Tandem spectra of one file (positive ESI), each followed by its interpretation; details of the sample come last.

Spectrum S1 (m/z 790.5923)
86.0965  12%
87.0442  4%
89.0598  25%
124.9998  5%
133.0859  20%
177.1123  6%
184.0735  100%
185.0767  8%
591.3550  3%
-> By mass alone: 133.0859 C6H13O3+, 89.0598 C4H9O2+, 86.0965 C5H12N+. Commonly read as 133.0859 (polyethylene glycol unit), 89.0598 (polyethylene glycol unit), though other structures fit. Retention time: 5.9 min.

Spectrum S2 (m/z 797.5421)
86.0966  20% <C5H12N+>
146.9816  3%
184.0733  27%
185.0764  3%
614.4751  100%
738.4672  28% <C38H70NNaO9P+>
797.5419  17% <C41H79N2NaO9P+ (precursor)>
-> [M+Na]+ of C41H79N2O9P; a weak lead is SM(d16:1/PGF1alpha), CCCCCCCCCCCC=CC(O)C(COP(=O)([O-])OCC[N+](C)(C)C)NC(=O)CCCCCCC1C(O)CC(O)C1C=CC(O)CCCCC or something close to it. Class: Sphingolipids. Retention time: 6.3 min.
Structure candidates for C41H79N2O9P [M+Na]+, most likely first: 0.12 SM(d16:1/PGF1alpha), CCCCCCCCCCCC=CC(O)C(COP(=O)([O-])OCC[N+](C)(C)C)NC(=O)CCCCCCC1C(O)CC(O)C1C=CC(O)CCCCC; 0.08 CCCCCCCCCCCCCCCC(O)C(COP(=O)([O-])OCC[N+](C)(C)C)NC(=O)CC=CCC1C(O)CC(O)C1C=CC(O)CCCCC; 0.80 none of these

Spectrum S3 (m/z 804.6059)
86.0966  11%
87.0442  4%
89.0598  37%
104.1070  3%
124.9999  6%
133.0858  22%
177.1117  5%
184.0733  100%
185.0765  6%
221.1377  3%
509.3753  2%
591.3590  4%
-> By mass alone: 89.0598 C4H9O2+, 86.0966 C5H12N+. Commonly read as 89.0598 (polyethylene glycol unit), though other structures fit. Retention time: 6.4 min.

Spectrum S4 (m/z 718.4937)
86.0966  27% <C5H12N+>
104.1068  4%
124.9996  4%
146.9820  6% <C2H5NaO4P+>
184.0734  100%
225.2541  3%
287.8858  3%
402.8141  3%
409.9125  4%
510.5792  4%
535.4380  50%
646.7972  3%
659.4232  29% <C40H61NaO4P+>
718.4980  14% <C43H70NNaO4P+ (precursor)>
-> Best ion formula, uncertain: C43H70NNaO4P+. Retention time: 6.1 min.

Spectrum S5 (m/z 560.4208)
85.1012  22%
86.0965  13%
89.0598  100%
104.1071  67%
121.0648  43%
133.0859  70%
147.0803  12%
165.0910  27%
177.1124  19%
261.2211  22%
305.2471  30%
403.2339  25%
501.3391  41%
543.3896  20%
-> By mass alone: 121.0648 C8H9O+, 104.1071 C5H14NO+, 89.0598 C4H9O2+, 86.0965 C5H12N+, 85.1012 C6H13+. Commonly read as 104.1071 (choline), 89.0598 (polyethylene glycol unit), though other structures fit. Retention time: 6.0 min.

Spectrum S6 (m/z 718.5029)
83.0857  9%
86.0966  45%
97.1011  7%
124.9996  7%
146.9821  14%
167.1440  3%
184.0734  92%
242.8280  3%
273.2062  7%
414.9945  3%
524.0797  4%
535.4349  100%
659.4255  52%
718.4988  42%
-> By mass alone: 97.1011 C7H13+, 86.0966 C5H12N+, 83.0857 C6H11+. Retention time: 6.1 min.

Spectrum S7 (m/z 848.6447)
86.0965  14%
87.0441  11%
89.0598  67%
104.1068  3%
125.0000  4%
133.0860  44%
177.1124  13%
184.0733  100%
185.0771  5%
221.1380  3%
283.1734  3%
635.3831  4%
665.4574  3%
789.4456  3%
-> By mass alone: 133.0860 C6H13O3+, 89.0598 C4H9O2+, 87.0441 C4H7O2+, 86.0965 C5H12N+. Commonly read as 133.0860 (polyethylene glycol unit), 89.0598 (polyethylene glycol unit), though other structures fit. Retention time: 6.4 min.

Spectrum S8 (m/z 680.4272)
86.0965  20% <C5H12N+>
124.9999  5%
146.9817  11% <C2H5NaO4P+>
184.0733  100%
185.0766  5%
497.3601  38%
621.3533  43% <C32H55NaO8P+>
-> Best ion formula, uncertain: C35H64NNaO8P+. This ion alone may not settle the call. Retention time: 6.0 min.

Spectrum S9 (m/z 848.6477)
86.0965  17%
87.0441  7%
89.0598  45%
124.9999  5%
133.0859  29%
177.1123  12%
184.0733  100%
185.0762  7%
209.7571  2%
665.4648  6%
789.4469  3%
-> By mass alone: 89.0598 C4H9O2+, 87.0441 C4H7O2+, 86.0965 C5H12N+. Commonly read as 89.0598 (polyethylene glycol unit), though other structures fit. Retention time: 6.4 min.

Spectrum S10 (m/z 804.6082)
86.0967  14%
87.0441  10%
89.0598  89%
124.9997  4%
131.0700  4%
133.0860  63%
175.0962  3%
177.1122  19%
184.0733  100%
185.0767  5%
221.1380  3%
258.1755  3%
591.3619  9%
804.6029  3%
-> By mass alone: 133.0860 C6H13O3+, 89.0598 C4H9O2+, 87.0441 C4H7O2+, 86.0967 C5H12N+. Commonly read as 133.0860 (polyethylene glycol unit), 89.0598 (polyethylene glycol unit), though other structures fit. Retention time: 6.4 min.

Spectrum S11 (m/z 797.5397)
86.0965  20% <C5H12N+>
184.0734  38%
185.0770  4%
614.4750  100%
738.4681  25% <C38H70NNaO9P+>
797.5405  16% <C41H79N2NaO9P+ (precursor)>
-> [M+Na]+ of C41H79N2O9P; a weak lead is SM(d16:1/PGF1alpha), CCCCCCCCCCCC=CC(O)C(COP(=O)([O-])OCC[N+](C)(C)C)NC(=O)CCCCCCC1C(O)CC(O)C1C=CC(O)CCCCC or something close to it. Class: Sphingolipids. Retention time: 6.3 min.
Structure candidates for C41H79N2O9P [M+Na]+, most likely first: 0.12 SM(d16:1/PGF1alpha), CCCCCCCCCCCC=CC(O)C(COP(=O)([O-])OCC[N+](C)(C)C)NC(=O)CCCCCCC1C(O)CC(O)C1C=CC(O)CCCCC; 0.08 CCCCCCCCCCCCCCCC(O)C(COP(=O)([O-])OCC[N+](C)(C)C)NC(=O)CC=CCC1C(O)CC(O)C1C=CC(O)CCCCC; 0.80 none of these

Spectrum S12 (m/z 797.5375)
86.0965  22% <C5H12N+>
125.0005  2%
146.9817  3%
184.0733  49%
185.0767  6%
614.4752  100%
738.4683  28% <C38H70NNaO9P+>
797.5390  19% <C41H79N2NaO9P+ (precursor)>
-> [M+Na]+ of C41H79N2O9P; a weak lead is SM(d16:1/PGF1alpha), CCCCCCCCCCCC=CC(O)C(COP(=O)([O-])OCC[N+](C)(C)C)NC(=O)CCCCCCC1C(O)CC(O)C1C=CC(O)CCCCC or something close to it. Class: Sphingolipids. Retention time: 6.3 min.
Structure candidates for C41H79N2O9P [M+Na]+, most likely first: 0.12 SM(d16:1/PGF1alpha), CCCCCCCCCCCC=CC(O)C(COP(=O)([O-])OCC[N+](C)(C)C)NC(=O)CCCCCCC1C(O)CC(O)C1C=CC(O)CCCCC; 0.08 CCCCCCCCCCCCCCCC(O)C(COP(=O)([O-])OCC[N+](C)(C)C)NC(=O)CC=CCC1C(O)CC(O)C1C=CC(O)CCCCC; 0.80 none of these

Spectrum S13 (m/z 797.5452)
86.0966  27% <C5H12N+>
104.1070  4% <C5H14NO+>
125.0001  4%
146.9816  6% <C2H5NaO4P+>
184.0734  56%
185.0764  5%
226.1837  3%
273.9192  3%
331.2236  5%
614.4731  100%
738.4697  29% <C38H70NNaO9P+>
793.5538  3%
797.5476  22% <C41H79N2NaO9P+ (precursor)>
-> The ion is C41H79N2NaO9P+. Class: Sphingolipids. Retention time: 6.4 min.

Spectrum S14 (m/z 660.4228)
83.0856  3%
86.0966  24% <C5H12N+>
97.1014  3%
98.0966  4%
104.1071  2%
124.9997  5% <C2H6O4P+>
146.9818  3%
184.0734  100%
185.0767  2%
423.3482  5% <C26H47O4+>
477.3534  20%
601.3467  37%
660.4253  15% <C34H63NO9P+ (precursor)>
-> Tentatively the lipid PC 26:3;O (C34H62NO9P, [M+H]+). This ion alone may not settle the call. Retention time: 5.9 min.

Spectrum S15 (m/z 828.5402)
86.0965  35% <C5H12N+>
97.1014  3%
104.1067  2%
124.9997  6% <C2H6O4P+>
146.9820  3%
184.0734  100%
185.0757  2%
317.1724  6% <C12H30O7P+>
645.4703  99%
769.4635  33% <C41H70O11P+>
810.5465  2%
828.5385  23% <C44H79NO11P+ (precursor)>
-> Likely formula C44H78NO11P ([M+H]+, ion C44H79NO11P+). Class: Glycerophospholipids. A better scan would help confirm this. Retention time: 6.5 min.
Structure candidates for C44H78NO11P [M+H]+, most likely first: 0.37 CCCCCC=CCC1C(=CC2OC2CCCC(=O)OC(COC(=O)CCCCCCCCCCCCCCC)COP(=O)([O-])OCC[N+](C)(C)C)C(=O)CC1O; 0.04 CCCCCCCCCCCCCCCC(=O)OCC(COP(=O)([O-])OCC[N+](C)(C)C)OC(=O)CCCC=CCC1OC1C=C1C(=O)CC(O)C1CCCCC; 0.03 CCCCCC=CCC1OC1C=C1C(=O)CC(O)C1CCCC(=O)OC(COC(=O)CCCCCCCCCCCCCCC)COP(=O)([O-])OCC[N+](C)(C)C; 0.56 none of these

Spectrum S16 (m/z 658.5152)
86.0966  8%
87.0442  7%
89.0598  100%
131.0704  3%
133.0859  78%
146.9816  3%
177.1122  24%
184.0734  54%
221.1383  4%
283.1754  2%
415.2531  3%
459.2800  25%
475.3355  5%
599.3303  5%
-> By mass alone: 133.0859 C6H13O3+, 89.0598 C4H9O2+, 87.0442 C4H7O2+, 86.0966 C5H12N+. Commonly read as 133.0859 (polyethylene glycol unit), 89.0598 (polyethylene glycol unit), though other structures fit. Retention time: 6.0 min.

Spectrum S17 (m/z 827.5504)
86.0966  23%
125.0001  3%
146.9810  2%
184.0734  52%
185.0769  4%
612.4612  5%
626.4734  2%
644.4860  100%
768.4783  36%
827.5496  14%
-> Losses from the precursor: C3H9N to 768.4783. By mass alone: 86.0966 C5H12N+. Retention time: 6.1 min.

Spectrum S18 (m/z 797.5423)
86.0966  18% <C5H12N+>
184.0735  30%
185.0770  3%
331.2257  3%
374.2278  3%
614.4759  100%
738.4671  30% <C38H70NNaO9P+>
797.5410  17% <C41H79N2NaO9P+ (precursor)>
-> [M+Na]+ of C41H79N2O9P; a weak lead is SM(d16:1/PGF1alpha), CCCCCCCCCCCC=CC(O)C(COP(=O)([O-])OCC[N+](C)(C)C)NC(=O)CCCCCCC1C(O)CC(O)C1C=CC(O)CCCCC or something close to it. Class: Sphingolipids. Retention time: 6.2 min.
Structure candidates for C41H79N2O9P [M+Na]+, most likely first: 0.12 SM(d16:1/PGF1alpha), CCCCCCCCCCCC=CC(O)C(COP(=O)([O-])OCC[N+](C)(C)C)NC(=O)CCCCCCC1C(O)CC(O)C1C=CC(O)CCCCC; 0.08 CCCCCCCCCCCCCCCC(O)C(COP(=O)([O-])OCC[N+](C)(C)C)NC(=O)CC=CCC1C(O)CC(O)C1C=CC(O)CCCCC; 0.80 none of these

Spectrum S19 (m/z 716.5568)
86.0965  5%
87.0443  9% <C4H7O2+>
89.0599  100% <C4H9O2+>
115.0564  2%
131.0703  3%
133.0860  72% <C6H13O3+>
177.1123  22% <C8H17O4+>
184.0735  25%
221.1387  4%
283.1754  3%
503.3062  18% <C22H47O12+>
533.4091  5%
657.4095  3%
716.5616  4%
-> Likely formula C36H74O12 ([M+NH4]+, ion C36H78NO12+). Class: Organooxygen compounds. Retention time: 6.5 min.
Structure candidates for C36H74O12 [M+NH4]+, most likely first: 0.46 CCCCCCCCCCCCCCOCCOCCOCCOCCOCCOCCOCCOCCOCCOCCOCCO; 0.54 none of these

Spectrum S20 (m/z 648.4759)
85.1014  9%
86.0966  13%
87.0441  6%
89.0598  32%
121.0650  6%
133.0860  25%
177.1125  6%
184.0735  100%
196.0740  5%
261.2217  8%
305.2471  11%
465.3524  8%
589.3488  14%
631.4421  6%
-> By mass alone: 133.0860 C6H13O3+, 121.0650 C8H9O+, 89.0598 C4H9O2+, 87.0441 C4H7O2+, 86.0966 C5H12N+, 85.1014 C6H13+. Commonly read as 133.0860 (polyethylene glycol unit), 89.0598 (polyethylene glycol unit), though other structures fit. Retention time: 5.9 min.

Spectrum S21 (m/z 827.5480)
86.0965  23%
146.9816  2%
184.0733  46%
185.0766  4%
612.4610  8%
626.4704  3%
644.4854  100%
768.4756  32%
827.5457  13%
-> Losses from the precursor: C3H9N to 768.4756. By mass alone: 86.0965 C5H12N+. Retention time: 6.1 min.

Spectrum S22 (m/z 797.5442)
86.0966  21% <C5H12N+>
146.9819  3%
184.0732  22%
331.2243  8%
374.2322  6%
614.4755  100%
738.4683  30% <C38H70NNaO9P+>
797.5447  15% <C41H79N2NaO9P+ (precursor)>
-> [M+Na]+ of C41H79N2O9P; a weak lead is SM(d16:1/PGF1alpha), CCCCCCCCCCCC=CC(O)C(COP(=O)([O-])OCC[N+](C)(C)C)NC(=O)CCCCCCC1C(O)CC(O)C1C=CC(O)CCCCC or something close to it. Class: Sphingolipids. Retention time: 6.1 min.
Structure candidates for C41H79N2O9P [M+Na]+, most likely first: 0.12 SM(d16:1/PGF1alpha), CCCCCCCCCCCC=CC(O)C(COP(=O)([O-])OCC[N+](C)(C)C)NC(=O)CCCCCCC1C(O)CC(O)C1C=CC(O)CCCCC; 0.08 CCCCCCCCCCCCCCCC(O)C(COP(=O)([O-])OCC[N+](C)(C)C)NC(=O)CC=CCC1C(O)CC(O)C1C=CC(O)CCCCC; 0.80 none of these

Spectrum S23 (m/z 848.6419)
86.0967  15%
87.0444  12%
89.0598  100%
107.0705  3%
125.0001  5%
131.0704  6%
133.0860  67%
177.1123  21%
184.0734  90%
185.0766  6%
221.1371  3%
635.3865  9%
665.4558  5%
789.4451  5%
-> By mass alone: 133.0860 C6H13O3+, 131.0704 C6H11O3+, 89.0598 C4H9O2+, 87.0444 C4H7O2+, 86.0967 C5H12N+. Commonly read as 133.0860 (polyethylene glycol unit), 89.0598 (polyethylene glycol unit), though other structures fit. Retention time: 6.3 min.

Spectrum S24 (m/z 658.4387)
86.0966  15% <C5H12N+>
89.0598  15%
104.1070  2%
124.9998  4%
133.0860  10%
146.9819  4%
177.1122  3%
184.0734  100%
459.2808  2%
475.3388  3%
599.3706  11% <C30H57NaO8P+>
658.4422  14% <C33H66NNaO8P+ (precursor)>
-> The ion is C33H66NNaO8P+. Class: Glycerophospholipids. A better scan would help confirm this. Retention time: 5.9 min.

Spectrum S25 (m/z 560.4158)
85.1015  31% <C6H13+>
89.0598  100%
104.1069  61%
121.0647  39% <C8H9O+>
133.0857  74%
165.0905  29% <C10H13O2+>
177.1123  15%
209.1169  20% <C12H17O3+>
261.2221  24% <C18H29O+>
288.9221  13%
305.2475  35% <C20H33O2+>
403.2325  27% <C20H35O8+>
501.3345  44%
543.3890  28% <C30H55O8+>
-> The ion is C30H58NO8+. A better scan would help confirm this. Retention time: 6.0 min.

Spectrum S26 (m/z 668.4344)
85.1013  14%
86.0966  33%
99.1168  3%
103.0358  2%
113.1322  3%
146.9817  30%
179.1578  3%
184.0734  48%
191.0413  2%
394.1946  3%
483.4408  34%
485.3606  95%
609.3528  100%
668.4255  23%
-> By mass alone: 86.0966 C5H12N+, 85.1013 C6H13+. Retention time: 6.1 min.

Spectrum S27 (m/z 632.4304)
86.0965  12% <C5H12N+>
125.0000  5% <C2H6O4P+>
146.9818  4%
184.0734  100%
449.3213  4%
573.3157  11%
632.4310  9% <C33H63NO8P+ (precursor)>
-> Best ion formula, uncertain: C33H63NO8P+. Retention time: 5.9 min.

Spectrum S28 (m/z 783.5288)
86.0966  21% <C5H12N+>
146.9816  2%
184.0735  26%
185.0766  3%
317.2093  3%
600.4592  100%
724.4523  29% <C37H68NNaO9P+>
783.5293  18% <C40H77N2NaO9P+ (precursor)>
-> Tentatively the lipid SM 35:3;O5 (C40H77N2O9P, [M+Na]+). Retention time: 5.9 min.

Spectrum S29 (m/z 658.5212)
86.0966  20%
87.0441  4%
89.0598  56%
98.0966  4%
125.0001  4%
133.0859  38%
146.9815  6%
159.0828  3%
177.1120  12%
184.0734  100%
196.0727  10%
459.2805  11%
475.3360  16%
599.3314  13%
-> By mass alone: 133.0859 C6H13O3+, 89.0598 C4H9O2+, 86.0966 C5H12N+. Commonly read as 133.0859 (polyethylene glycol unit), 89.0598 (polyethylene glycol unit), though other structures fit. Retention time: 6.1 min.

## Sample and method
Organism or sample type: Tunicata
Acquired on: 6545 Q-TOF LC/MS
Study design: Tunicates (mainly Didemnum and Lissoclinum) were collected in 2018 and extracted for LC-MS/MS natural product profiling. The runs are specimen extracts, fractions and blanks.
Preparation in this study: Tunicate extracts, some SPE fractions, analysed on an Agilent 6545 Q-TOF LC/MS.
Sample metadata: method: Agilent 6545 Q-TOF LC/MS; material: tunicate
Data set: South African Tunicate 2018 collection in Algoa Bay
